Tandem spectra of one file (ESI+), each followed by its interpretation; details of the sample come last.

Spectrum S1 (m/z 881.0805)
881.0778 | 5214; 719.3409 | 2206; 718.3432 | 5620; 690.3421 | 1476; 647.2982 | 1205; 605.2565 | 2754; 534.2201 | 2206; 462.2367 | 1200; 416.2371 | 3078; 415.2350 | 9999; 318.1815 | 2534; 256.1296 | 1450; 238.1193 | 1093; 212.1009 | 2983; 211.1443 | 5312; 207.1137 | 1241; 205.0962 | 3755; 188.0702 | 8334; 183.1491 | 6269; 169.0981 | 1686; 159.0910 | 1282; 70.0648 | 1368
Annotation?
Low-mass fragments fit 159.0910 C10H11N2+, 70.0648 C4H8N+. Retention 278 s.

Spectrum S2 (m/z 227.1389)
157.0600 | 9921 C6H9N2O3+; 129.0656 | 1005 C5H9N2O2+; 114.0526 | 4204; 113.9627 | 663; 98.0308 | 904; 97.0279 | 9999 C5H5O2+; 69.0326 | 525 C4H5O+
What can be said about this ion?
[M+H]+ of C11H18N2O3; best candidate, uncertain: pentobarbital, CCCC(C)C1(CC)C(=O)NC(=O)NC1=O. Class: Azolidines. Confidence 0.58. Retention 282 s.
Ranked candidates for C11H18N2O3 [M+H]+: pentobarbital, CCCC(C)C1(CC)C(=O)NC(=O)NC1=O, p=58%; 5-ethyl-5-pentan-3-yl-1,3-diazinane-2,4,6-trione, CCC(CC)C1(CC)C(=O)NC(=O)NC1=O, p=6%; Amobarbital, CCC1(CCC(C)C)C(=O)N=C(O)NC1=O, p=6%; 5-ethyl-1-pentan-2-yl-1,3-diazinane-2,4,6-trione, CCCC(C)N1C(=O)NC(=O)C(CC)C1=O, p=5%; none of these, p=25%

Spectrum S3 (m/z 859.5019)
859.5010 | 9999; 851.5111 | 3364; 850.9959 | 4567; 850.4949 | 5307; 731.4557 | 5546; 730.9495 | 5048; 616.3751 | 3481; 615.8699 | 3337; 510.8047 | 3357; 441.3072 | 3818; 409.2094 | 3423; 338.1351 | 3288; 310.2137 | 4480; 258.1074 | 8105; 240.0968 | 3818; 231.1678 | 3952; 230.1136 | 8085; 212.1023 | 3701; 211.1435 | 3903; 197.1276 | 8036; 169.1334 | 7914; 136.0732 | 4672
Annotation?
Low-mass fragments fit 169.1334 C9H17N2O+. Retention 287 s.

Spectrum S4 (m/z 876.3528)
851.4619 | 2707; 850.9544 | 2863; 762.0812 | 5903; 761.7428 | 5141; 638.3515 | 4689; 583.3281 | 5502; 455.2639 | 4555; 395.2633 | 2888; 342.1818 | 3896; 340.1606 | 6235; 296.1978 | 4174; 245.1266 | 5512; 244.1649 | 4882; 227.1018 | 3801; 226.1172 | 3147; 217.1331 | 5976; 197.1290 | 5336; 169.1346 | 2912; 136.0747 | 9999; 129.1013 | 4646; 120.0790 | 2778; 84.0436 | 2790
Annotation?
Low-mass fragments fit 84.0436 C4H6NO+. Retention 289 s.

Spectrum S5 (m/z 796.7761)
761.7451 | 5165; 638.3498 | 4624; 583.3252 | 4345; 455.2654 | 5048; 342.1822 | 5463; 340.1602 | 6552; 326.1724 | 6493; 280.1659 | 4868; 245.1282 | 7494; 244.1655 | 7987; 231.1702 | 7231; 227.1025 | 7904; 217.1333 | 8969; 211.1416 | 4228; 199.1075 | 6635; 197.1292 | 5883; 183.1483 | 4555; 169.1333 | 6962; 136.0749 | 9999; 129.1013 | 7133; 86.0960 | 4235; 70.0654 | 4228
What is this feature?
Low-mass fragments fit 169.1333 C9H17N2O+, 86.0960 C5H12N+, 70.0654 C4H8N+. Retention 290 s.

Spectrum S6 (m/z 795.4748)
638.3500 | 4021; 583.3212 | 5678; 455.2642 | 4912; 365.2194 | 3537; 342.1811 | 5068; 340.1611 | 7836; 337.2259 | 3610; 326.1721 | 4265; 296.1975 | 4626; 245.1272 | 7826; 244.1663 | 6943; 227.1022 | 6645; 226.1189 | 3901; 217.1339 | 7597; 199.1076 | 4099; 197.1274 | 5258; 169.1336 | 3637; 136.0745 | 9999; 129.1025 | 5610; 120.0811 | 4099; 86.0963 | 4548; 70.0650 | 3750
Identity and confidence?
Low-mass fragments fit 169.1336 C9H17N2O+, 120.0811 C8H10N+, 86.0963 C5H12N+, 70.0650 C4H8N+. Retention 291 s.

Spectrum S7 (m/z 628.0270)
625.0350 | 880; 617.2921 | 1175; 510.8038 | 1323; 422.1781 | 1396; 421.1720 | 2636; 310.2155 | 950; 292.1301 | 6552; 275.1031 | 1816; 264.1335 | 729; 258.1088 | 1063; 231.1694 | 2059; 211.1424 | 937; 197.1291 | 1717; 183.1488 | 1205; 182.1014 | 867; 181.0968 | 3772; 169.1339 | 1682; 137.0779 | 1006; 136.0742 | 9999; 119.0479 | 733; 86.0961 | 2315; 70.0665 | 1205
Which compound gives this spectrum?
Low-mass fragments fit 86.0961 C5H12N+. Retention 291 s.

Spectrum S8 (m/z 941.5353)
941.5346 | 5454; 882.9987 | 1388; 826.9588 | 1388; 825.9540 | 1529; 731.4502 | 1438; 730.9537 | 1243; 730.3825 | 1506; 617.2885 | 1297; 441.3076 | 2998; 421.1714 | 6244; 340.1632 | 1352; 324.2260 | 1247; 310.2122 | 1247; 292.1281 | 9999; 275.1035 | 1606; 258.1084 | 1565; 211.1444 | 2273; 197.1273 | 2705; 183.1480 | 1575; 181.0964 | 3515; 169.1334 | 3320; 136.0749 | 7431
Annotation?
Low-mass fragments fit 169.1334 C9H17N2O+. Retention 292 s.

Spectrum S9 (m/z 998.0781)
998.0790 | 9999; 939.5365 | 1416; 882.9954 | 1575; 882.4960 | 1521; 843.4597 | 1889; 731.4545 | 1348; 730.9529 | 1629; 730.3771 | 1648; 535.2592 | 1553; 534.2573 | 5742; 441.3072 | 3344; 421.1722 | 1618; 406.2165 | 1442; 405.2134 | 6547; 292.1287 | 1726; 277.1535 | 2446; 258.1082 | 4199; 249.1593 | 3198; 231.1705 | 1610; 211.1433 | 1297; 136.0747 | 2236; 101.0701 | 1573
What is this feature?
Low-mass fragments fit 101.0701 C4H9N2O+. Retention 295 s.

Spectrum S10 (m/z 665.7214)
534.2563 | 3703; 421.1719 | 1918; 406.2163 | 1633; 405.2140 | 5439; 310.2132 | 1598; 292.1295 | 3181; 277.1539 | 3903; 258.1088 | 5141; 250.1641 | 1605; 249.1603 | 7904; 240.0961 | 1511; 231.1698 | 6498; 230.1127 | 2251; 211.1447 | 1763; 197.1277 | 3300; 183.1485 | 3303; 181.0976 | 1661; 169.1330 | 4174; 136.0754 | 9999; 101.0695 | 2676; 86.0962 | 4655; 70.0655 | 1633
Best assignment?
Low-mass fragments fit 169.1330 C9H17N2O+, 136.0754 C8H10NO+, 101.0695 C4H9N2O+, 86.0962 C5H12N+, 70.0655 C4H8N+. Retention 296 s.

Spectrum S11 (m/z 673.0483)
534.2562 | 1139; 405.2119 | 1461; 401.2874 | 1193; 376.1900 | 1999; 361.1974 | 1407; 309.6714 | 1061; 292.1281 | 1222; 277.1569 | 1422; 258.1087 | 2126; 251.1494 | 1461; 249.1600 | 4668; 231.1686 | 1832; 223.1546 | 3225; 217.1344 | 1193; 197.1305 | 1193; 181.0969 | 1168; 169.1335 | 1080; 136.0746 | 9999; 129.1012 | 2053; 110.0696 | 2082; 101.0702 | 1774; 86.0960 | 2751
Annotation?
Low-mass fragments fit 169.1335 C9H17N2O+, 101.0702 C4H9N2O+, 86.0960 C5H12N+. Retention 296 s.

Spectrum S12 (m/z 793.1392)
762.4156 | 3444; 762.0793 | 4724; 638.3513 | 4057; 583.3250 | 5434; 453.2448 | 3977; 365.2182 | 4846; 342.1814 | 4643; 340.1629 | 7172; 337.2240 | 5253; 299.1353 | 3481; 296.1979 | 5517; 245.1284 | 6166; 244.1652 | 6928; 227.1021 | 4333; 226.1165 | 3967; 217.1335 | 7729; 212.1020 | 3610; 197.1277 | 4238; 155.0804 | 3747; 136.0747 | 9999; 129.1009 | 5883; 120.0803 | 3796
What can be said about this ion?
Low-mass fragments fit 120.0803 C8H10N+. Retention 296 s.

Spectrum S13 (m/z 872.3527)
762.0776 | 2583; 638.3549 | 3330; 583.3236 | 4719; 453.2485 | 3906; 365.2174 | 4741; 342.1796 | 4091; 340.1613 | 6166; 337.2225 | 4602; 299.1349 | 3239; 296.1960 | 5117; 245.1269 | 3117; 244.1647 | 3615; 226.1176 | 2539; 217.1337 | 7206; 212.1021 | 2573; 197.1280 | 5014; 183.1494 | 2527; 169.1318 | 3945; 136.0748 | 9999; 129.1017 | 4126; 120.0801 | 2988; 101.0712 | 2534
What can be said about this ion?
Low-mass fragments fit 129.1017 C6H13N2O+, 120.0801 C8H10N+, 101.0712 C4H9N2O+. Retention 298 s.

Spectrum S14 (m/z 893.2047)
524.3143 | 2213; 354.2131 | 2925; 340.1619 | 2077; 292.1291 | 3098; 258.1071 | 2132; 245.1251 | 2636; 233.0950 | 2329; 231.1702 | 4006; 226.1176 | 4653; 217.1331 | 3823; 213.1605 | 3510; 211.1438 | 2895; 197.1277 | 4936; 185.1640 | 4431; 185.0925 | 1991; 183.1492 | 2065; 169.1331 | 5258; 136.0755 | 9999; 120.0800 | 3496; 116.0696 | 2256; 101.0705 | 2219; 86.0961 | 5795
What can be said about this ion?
Low-mass fragments fit 169.1331 C9H17N2O+, 136.0755 C8H10NO+, 120.0800 C8H10N+, 116.0696 C5H10NO2+, 101.0705 C4H9N2O+, 86.0961 C5H12N+. Retention 301 s.

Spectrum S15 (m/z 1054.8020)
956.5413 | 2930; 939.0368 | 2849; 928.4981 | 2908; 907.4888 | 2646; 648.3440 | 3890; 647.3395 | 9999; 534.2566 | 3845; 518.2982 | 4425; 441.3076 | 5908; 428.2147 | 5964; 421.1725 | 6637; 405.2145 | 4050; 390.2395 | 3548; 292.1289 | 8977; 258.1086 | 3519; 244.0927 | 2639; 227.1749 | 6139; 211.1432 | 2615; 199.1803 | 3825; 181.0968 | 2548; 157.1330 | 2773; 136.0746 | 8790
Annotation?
Low-mass fragments fit 157.1330 C8H17N2O+. Retention 302 s.

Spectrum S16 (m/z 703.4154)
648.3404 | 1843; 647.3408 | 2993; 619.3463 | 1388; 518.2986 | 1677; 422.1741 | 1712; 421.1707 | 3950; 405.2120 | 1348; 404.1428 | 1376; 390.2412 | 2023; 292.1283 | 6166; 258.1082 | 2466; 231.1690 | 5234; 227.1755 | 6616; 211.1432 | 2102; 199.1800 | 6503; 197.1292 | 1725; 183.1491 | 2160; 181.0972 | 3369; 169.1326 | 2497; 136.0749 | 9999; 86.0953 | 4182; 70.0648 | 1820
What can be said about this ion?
Low-mass fragments fit 86.0953 C5H12N+, 70.0648 C4H8N+. Retention 304 s.

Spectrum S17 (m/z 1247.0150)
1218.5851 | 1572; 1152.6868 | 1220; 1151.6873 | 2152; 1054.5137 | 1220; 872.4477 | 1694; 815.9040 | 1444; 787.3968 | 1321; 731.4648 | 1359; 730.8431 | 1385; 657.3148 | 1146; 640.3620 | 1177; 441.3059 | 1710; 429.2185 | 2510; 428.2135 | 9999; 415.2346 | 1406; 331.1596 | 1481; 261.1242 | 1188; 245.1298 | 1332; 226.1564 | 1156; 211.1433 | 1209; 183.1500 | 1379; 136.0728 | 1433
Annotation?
No annotation. Retention 311 s.

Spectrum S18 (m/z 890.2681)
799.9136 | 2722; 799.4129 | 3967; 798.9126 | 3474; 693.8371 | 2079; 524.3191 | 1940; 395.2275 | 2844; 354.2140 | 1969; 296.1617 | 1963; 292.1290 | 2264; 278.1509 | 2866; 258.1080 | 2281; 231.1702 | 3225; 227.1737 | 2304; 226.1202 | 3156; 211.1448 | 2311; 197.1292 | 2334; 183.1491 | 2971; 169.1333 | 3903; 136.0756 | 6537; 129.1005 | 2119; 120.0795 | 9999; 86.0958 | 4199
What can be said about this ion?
Low-mass fragments fit 169.1333 C9H17N2O+, 136.0756 C8H10NO+, 120.0795 C8H10N+, 86.0958 C5H12N+. Retention 312 s.

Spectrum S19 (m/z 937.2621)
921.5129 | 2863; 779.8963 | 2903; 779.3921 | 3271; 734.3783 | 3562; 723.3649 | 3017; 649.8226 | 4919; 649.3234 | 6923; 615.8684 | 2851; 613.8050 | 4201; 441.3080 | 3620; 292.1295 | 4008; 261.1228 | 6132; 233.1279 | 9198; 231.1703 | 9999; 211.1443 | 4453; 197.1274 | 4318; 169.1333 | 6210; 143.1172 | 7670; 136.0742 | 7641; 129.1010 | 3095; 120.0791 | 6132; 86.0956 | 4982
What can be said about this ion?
Low-mass fragments fit 169.1333 C9H17N2O+, 86.0956 C5H12N+. Retention 317 s.

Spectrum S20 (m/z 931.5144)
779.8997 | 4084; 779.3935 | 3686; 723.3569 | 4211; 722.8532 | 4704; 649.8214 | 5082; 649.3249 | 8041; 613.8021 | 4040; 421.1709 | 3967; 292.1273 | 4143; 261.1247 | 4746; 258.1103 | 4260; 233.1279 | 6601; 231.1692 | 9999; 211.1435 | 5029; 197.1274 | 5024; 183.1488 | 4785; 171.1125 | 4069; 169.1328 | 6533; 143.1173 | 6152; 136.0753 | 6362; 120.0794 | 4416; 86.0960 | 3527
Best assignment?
Low-mass fragments fit 169.1328 C9H17N2O+, 143.1173 C7H15N2O+, 136.0753 C8H10NO+, 120.0794 C8H10N+, 86.0960 C5H12N+. Retention 318 s.

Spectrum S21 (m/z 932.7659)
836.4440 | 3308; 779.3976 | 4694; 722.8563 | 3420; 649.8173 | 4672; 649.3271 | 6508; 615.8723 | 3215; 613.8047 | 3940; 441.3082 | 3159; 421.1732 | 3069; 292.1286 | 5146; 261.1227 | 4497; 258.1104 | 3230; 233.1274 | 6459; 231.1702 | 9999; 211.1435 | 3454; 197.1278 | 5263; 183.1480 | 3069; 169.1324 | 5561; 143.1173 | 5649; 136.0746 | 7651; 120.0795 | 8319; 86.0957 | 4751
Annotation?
Low-mass fragments fit 143.1173 C7H15N2O+, 120.0795 C8H10N+, 86.0957 C5H12N+. Retention 319 s.

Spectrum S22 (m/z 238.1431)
238.1419 | 1233 precursor; 179.1244 | 841; 178.1224 | 9999 C11H16NO+; 150.1349 | 480; 149.0920 | 505; 148.0771 | 2499; 137.0944 | 760 C9H13O+; 136.1109 | 2580 C9H14N+; 119.0855 | 604 C9H11+; 109.0644 | 1333 C7H9O+
What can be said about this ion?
Likely formula C13H19NO3 ([M+H]+, ion C13H20NO3+). Confidence 0.85. Retention 323 s.

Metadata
Source given for the study: food metagenome
Mass spectrometer: maXis
Extract: ethanol
Material: yogurt
Method: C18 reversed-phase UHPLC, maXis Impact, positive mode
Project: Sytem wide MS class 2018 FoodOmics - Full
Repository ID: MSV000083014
